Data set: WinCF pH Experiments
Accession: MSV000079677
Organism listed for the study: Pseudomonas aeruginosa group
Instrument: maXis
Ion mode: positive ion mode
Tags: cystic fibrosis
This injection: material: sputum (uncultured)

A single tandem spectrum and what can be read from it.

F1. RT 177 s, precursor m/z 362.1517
dominant: 261.1054 | major: 318.1621 [C17H21FN3O2+ (CO2 lost)] | minor: 157.1041 194.0301 199.0462 205.0407 [C10H6FN2O2+ (C8H15NO2 lost)] 209.1447 [C12H18FN2+ (C6H3NO4 lost)] 262.1124 [C14H15FN2O2+•] 275.1344 362.1562
ID: Tentative composition C18H21FN3O4+. Confidence 0.90.
